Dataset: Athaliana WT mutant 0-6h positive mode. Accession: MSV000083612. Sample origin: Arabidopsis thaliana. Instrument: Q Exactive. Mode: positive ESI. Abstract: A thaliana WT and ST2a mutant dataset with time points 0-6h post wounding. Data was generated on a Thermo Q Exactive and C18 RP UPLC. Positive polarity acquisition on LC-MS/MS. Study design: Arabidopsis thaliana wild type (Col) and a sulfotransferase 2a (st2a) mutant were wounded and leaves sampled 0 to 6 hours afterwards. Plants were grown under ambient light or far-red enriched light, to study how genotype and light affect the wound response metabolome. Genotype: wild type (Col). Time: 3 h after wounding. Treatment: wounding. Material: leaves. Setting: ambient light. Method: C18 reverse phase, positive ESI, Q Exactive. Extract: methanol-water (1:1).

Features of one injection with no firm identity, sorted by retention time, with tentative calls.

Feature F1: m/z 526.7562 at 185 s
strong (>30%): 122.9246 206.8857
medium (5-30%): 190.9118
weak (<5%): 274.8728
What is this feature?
Likely inorganic or metal-containing ion.

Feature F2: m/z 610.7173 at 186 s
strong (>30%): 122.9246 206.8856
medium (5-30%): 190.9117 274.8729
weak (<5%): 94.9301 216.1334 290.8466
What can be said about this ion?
Likely inorganic or metal-containing ion.

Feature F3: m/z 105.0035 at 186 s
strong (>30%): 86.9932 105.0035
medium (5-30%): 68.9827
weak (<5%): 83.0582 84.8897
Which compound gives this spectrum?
Likely magnesium adduct ion: MgCH5O4+. A better scan would help confirm this.

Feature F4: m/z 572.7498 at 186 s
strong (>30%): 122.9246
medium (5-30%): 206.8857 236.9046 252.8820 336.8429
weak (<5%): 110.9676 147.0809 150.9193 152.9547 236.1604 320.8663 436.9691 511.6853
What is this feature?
Likely inorganic or metal-containing ion.

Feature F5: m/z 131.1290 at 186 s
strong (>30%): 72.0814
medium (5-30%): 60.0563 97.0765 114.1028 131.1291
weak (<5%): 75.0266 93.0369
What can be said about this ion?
[M+H]+ of C5H14N4; probably Agmatine, N=C(N)NCCCCN or a near isomer.
Peaks:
- m/z 72.0814 C4H10N+
- m/z 114.1028 C5H12N3+
- m/z 131.1291 C5H15N4+ precursor
Candidates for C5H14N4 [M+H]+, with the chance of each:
- Agmatine, N=C(N)NCCCCN, p=0.47
- none of these, p=0.53

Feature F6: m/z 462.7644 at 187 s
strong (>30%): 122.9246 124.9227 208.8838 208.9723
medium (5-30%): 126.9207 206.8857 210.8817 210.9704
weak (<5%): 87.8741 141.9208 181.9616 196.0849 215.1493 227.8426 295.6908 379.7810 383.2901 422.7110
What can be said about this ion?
Likely inorganic or metal-containing ion.

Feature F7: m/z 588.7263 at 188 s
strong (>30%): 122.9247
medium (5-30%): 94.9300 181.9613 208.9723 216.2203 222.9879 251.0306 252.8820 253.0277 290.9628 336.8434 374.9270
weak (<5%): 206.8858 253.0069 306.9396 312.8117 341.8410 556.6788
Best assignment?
Likely inorganic or metal-containing ion.

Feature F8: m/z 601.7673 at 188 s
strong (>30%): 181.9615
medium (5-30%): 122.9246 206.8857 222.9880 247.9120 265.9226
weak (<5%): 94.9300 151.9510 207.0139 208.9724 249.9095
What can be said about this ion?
Likely inorganic or metal-containing ion.

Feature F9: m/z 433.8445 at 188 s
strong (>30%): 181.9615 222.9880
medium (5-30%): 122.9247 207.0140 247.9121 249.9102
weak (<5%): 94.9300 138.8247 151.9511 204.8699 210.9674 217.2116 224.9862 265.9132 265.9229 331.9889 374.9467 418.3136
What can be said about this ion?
Likely inorganic or metal-containing ion.

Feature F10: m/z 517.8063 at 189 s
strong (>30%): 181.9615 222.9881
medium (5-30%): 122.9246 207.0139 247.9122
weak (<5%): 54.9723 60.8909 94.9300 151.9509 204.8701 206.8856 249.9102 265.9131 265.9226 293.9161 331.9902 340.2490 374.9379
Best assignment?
Likely inorganic or metal-containing ion.

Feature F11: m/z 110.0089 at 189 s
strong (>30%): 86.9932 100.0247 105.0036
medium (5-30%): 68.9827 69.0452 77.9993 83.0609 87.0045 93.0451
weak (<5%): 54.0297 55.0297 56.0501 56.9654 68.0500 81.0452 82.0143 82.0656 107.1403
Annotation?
Likely magnesium adduct ion: MgC3H4NO2+.

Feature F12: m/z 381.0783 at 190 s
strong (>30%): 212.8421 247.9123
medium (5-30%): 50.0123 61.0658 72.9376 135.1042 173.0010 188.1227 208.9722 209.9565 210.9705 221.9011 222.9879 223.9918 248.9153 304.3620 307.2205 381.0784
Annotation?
Likely inorganic or metal-containing ion.

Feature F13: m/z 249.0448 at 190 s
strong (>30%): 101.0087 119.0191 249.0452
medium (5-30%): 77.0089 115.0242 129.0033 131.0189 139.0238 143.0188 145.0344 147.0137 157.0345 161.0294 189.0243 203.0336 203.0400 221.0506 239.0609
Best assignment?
Neutral losses: CO to 221.0506, CH2O2 to 203.0400, C2H4O2 to 189.0243.

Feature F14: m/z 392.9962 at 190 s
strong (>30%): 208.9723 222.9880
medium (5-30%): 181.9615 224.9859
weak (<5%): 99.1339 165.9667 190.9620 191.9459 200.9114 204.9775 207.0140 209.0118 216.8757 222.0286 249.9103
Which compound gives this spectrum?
Likely inorganic or metal-containing ion.

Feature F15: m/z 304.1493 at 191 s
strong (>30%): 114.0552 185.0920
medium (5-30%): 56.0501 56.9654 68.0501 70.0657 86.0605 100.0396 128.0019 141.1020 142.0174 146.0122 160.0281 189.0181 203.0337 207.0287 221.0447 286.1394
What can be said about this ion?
Tentatively Nicotianamine, NC(CCNC(CCN1CCC1C(=O)O)C(=O)O)C(=O)O or a related isomer (C12H21N3O6, [M+H]+).
Peaks:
- m/z 56.0501 C3H6N+
- m/z 68.0501 C4H6N+
- m/z 70.0657 C4H8N+
- m/z 86.0605 C4H8NO+
- m/z 100.0396 C4H6NO2+
- m/z 114.0552 C5H8NO2+
- m/z 141.1020 C7H13N2O+
- m/z 185.0920 C8H13N2O3+
- m/z 286.1394 C12H20N3O5+
Candidates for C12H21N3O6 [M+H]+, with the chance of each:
- Nicotianamine, NC(CCNC(CCN1CCC1C(=O)O)C(=O)O)C(=O)O, p=0.30
- NC(CC(NCCCN1CCC1C(=O)O)C(=O)O)C(=O)O, p=0.08
- none of these, p=0.62
